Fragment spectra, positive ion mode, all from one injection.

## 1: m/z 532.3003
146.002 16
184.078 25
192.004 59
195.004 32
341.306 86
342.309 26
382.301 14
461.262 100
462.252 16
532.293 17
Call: Likely formula C24H48NO8P ([M+Na]+, ion C24H48NNaO8P+). Class: Glycerophospholipids. (p = 0.78). Retention time: 7.4 min.
Peaks: m/z 146.002 C4H5NO3P+; m/z 184.078 C12H10NO+; m/z 192.004 C3H8NNaO5P+; m/z 195.004 C3H9NaO6P+; m/z 341.306 C21H41O3+; m/z 461.262 C21H43NaO7P+

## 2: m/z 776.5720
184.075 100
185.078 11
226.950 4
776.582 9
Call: Probably PC 34:1;O, C42H82NO9P, as [M+H]+. (p = 0.70). Retention time: 9.3 min.

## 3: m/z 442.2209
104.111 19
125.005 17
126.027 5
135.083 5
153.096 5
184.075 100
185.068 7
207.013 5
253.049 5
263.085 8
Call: Best ion formula, uncertain: C18H37NO9P+. Class: Glycerophospholipids. (p = 0.69). Retention time: 3.4 min.
Peaks: m/z 184.075 C5H15NO4P+; m/z 253.049 C8H14O7P+
Ranked candidates for C18H36NO9P [M+H]+: CC(=O)OC(COCCCCCCCC(=O)O)COP(=O)([O-])OCC[N+](C)(C)C (0.13); not listed (0.87)

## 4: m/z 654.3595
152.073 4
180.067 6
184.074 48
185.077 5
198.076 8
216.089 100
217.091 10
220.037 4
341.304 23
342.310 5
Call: Best ion formula, uncertain: C30H57NO12P+. (p = 0.63). Retention time: 6.7 min.
Peaks: m/z 180.067 C9H10NO3+; m/z 184.074 C5H15NO4P+; m/z 198.076 C9H12NO4+; m/z 216.089 C9H14NO5+; m/z 220.037 C7H11NO5P+; m/z 341.304 C21H41O3+

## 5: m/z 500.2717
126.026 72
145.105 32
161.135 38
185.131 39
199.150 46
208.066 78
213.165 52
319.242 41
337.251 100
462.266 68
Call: No confident match or formula. Retention time: 3.7 min.

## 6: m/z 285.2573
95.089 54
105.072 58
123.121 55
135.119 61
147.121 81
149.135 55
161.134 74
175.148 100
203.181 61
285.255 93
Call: By mass alone: 161.134 C12H17+, 105.072 C8H9+. Retention time: 6.5 min.

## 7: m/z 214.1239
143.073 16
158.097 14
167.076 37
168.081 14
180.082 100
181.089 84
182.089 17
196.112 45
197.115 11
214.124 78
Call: Ranked ion formulas (unconfirmed): C14H16NO+ (48% of fragment height). The first would be C14H15NO as [M+H]+. Under C14H16NO+: peaks explained: 196.112 C14H14N+, 180.082 C13H10N+, 158.097 C11H12N+. Retention time: 5.8 min.

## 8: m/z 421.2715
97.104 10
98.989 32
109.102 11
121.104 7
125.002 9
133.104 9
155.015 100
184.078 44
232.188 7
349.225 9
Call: Best ion formula, uncertain: C21H42O6P+. This scan alone may not settle the call. Some main peaks are unassigned, so the spectrum may be mixed. Retention time: 7.3 min.

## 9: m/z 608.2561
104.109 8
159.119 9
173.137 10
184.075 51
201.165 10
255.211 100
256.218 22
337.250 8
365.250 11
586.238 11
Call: By mass alone: 104.109 C5H14NO+. Retention time: 3.7 min.

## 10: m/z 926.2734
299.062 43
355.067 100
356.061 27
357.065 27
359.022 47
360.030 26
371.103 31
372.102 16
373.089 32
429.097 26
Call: Reads as siloxane background ion. This scan alone may not settle the call. (p = 0.93). Retention time: 9.7 min.

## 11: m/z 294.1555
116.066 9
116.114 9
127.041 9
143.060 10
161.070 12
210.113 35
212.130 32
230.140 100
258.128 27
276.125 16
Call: Best ion formula, uncertain: C12H24NO7+. (p = 0.54). Retention time: 0.4 min.
Peaks: m/z 210.113 C11H16NO3+; m/z 212.130 C11H18NO3+; m/z 230.140 C11H20NO4+
Ranked candidates for C12H23NO7 [M+H]+: CC(C)CC(NC(C=O)C(O)C(O)C(O)CO)C(=O)O (0.16); not listed (0.84)

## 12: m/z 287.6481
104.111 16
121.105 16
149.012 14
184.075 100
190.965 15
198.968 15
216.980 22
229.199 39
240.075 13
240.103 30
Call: Not annotated. Retention time: 5.0 min.

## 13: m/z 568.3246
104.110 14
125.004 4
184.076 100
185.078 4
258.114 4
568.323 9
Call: Tentatively the lipid PC 18:1;O2 (C26H50NO10P, [M+H]+). (p = 0.87). Retention time: 4.0 min.
Peaks: m/z 184.076 C12H10NO+; m/z 568.323 precursor

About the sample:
Source given for the study: animalia
MS platform: maXis
Preparation in this study: Bile extracts, positive mode LC-MS/MS on a Bruker maXis instrument.
Run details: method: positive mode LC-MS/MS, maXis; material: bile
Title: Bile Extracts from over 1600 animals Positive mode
